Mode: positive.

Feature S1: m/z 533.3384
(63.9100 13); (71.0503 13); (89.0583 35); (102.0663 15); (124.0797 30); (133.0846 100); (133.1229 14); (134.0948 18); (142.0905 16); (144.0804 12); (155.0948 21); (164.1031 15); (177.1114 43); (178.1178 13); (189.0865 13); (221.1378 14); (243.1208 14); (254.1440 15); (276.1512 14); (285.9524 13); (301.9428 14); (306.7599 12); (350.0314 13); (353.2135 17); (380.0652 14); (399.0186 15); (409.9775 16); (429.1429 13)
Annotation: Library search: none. No formula scored well. Small ions: 144.0804 C10H10N+, 133.1229 C7H17O2+. tR 4.0 min.

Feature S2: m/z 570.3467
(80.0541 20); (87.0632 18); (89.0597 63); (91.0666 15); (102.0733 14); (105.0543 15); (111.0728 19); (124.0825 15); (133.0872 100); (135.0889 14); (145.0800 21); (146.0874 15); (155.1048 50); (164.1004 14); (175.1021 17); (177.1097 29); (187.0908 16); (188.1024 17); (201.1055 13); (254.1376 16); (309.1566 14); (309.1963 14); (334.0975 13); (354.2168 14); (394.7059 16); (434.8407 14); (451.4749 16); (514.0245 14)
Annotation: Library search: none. No formula scored well. Small ions: 105.0543 C4H9O3+, 89.0597 C4H9O2+. tR 4.4 min.

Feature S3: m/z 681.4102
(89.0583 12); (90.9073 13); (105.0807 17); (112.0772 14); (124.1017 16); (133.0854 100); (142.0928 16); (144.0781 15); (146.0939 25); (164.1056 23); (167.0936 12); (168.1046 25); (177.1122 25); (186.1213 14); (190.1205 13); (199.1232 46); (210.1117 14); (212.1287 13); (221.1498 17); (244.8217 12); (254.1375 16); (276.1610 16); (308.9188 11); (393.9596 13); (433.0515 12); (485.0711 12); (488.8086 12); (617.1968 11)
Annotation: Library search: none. No formula scored well. tR 4.7 min.

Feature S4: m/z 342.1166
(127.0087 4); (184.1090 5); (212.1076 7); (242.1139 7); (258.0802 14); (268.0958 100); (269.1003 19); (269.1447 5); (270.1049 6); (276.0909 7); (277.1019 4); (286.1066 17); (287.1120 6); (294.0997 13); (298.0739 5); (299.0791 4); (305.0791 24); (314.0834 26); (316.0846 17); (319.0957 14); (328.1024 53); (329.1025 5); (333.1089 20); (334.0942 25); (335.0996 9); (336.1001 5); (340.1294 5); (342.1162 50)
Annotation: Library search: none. Ranked ion formulas (unconfirmed): C15H20NO8+ 0.12. tR 5.9 min.

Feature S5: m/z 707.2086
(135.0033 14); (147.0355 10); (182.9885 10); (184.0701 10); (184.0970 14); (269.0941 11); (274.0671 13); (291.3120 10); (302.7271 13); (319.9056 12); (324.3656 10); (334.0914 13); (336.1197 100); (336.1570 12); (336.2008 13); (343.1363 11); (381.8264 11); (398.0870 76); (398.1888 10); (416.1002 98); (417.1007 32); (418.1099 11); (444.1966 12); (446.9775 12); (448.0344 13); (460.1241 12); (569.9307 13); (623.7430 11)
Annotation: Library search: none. Ranked ion formulas (unconfirmed): C23H39N4O21+ 0.12. tR 5.9 min.

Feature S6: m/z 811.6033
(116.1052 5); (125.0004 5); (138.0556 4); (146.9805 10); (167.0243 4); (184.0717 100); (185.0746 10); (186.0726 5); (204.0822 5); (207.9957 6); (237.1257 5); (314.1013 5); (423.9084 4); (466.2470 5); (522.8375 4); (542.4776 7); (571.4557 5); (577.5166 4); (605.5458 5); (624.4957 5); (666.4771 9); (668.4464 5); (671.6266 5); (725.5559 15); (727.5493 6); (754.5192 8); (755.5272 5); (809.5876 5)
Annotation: Ion formula probably C46H85NO8P+. What was isolated is the M+1 isotope of that ion. Estimated probability 0.69. tR 8.3 min.

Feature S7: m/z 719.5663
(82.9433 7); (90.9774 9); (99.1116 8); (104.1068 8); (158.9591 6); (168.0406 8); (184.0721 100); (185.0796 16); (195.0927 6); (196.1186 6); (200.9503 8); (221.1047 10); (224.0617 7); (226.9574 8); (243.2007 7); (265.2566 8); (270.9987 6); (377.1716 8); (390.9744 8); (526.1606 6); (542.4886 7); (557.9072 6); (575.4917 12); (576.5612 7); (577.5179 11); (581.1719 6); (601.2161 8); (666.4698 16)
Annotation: Tentatively the lipid SM 34:0;O4 (C39H81N2O8P, [M+H-H2O]+). Estimated probability 0.57. tR 8.4 min.
Assigned peaks: 104.1068: C5H14NO+; 158.9591: C3N2O4P+; 185.0796: C9H13O4+; 221.1047: C8H18N2O3P+

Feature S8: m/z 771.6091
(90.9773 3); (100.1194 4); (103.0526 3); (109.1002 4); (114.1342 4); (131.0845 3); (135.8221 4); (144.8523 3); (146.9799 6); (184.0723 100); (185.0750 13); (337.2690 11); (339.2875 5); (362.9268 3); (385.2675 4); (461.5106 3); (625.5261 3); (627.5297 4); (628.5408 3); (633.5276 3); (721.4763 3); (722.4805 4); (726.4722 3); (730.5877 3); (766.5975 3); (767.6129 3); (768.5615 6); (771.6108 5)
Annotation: Tentatively the lipid PC O-36:3 (C44H84NO7P, [M+H]+). What was isolated is the M+1 isotope of that ion. Estimated probability 0.57. tR 8.5 min.

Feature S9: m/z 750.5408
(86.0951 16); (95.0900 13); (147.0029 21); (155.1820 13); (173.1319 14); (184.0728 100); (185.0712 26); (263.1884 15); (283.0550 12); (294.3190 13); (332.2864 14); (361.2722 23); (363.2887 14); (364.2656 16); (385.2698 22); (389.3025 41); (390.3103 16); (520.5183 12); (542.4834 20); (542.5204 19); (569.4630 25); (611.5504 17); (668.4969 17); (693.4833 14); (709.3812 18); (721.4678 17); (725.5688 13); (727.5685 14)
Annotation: Ion formula probably C43H77NO7P+. tR 8.6 min.
Assigned peaks: 173.1319: C13H17+; 263.1884: C16H25NO2+•; 361.2722: C23H37O3+; 363.2887: C23H39O3+; 364.2656: C25H34NO+; 385.2698: C18H42O6P+; 389.3025: C25H41O3+; 390.3103: C21H45NO3P+; 668.4969: C38H71NO6P+; 693.4833: C40H70O7P+

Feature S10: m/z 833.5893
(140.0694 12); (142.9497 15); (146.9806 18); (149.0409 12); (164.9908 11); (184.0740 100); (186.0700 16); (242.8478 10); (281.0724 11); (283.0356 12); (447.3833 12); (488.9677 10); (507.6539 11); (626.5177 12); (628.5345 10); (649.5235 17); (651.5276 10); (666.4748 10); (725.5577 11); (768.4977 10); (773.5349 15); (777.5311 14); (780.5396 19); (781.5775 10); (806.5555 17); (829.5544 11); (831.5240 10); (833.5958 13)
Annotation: Ion formula probably C48H83NO8P+. What was isolated is the M+1 isotope of that ion. Estimated probability 0.52. tR 8.7 min.

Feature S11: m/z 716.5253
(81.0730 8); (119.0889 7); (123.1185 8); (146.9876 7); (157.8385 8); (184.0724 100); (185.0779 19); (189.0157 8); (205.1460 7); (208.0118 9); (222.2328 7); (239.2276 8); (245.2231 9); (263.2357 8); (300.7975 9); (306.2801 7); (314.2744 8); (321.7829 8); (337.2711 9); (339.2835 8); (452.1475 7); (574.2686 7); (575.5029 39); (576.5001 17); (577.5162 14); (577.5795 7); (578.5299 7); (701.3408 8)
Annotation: Ion formula probably C39H75NO8P+. Likely class: Glycerophospholipids. Estimated probability 0.57. tR 9.0 min.
Assigned peaks: 189.0157: C3H10O7P+; 263.2357: C18H31O+; 306.2801: C20H36NO+; 575.5029: C37H67O4+; 576.5001: C36H66NO4+; 577.5162: C37H69O4+

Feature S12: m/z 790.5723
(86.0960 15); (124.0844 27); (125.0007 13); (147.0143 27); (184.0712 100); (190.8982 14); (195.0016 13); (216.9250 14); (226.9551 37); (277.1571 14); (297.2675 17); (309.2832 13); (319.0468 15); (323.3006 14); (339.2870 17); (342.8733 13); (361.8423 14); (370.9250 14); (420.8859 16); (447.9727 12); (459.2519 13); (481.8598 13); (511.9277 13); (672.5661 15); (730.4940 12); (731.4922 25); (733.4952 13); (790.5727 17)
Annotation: Ion formula probably C46H81NO7P+. Some main peaks are unassigned, so the spectrum may be mixed. tR 11.4 min.

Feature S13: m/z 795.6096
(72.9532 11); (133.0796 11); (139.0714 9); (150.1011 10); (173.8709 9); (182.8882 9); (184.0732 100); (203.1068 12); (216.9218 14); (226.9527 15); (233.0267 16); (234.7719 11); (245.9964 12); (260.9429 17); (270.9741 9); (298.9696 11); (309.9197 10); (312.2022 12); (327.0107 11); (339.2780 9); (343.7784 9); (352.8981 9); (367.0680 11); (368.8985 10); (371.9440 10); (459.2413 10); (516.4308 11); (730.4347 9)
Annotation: Ion formula probably C46H85NO7P+. What was isolated is the M+1 isotope of that ion. tR 11.7 min.

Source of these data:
Mass spectrometer: maXis
Sample metadata: run type: pooled QC; method: C18 reversed-phase, positive ESI, maXis qTOF
Title: Cross Sectional CF Sputum Samples
Keywords: cystic fibrosis, sputum
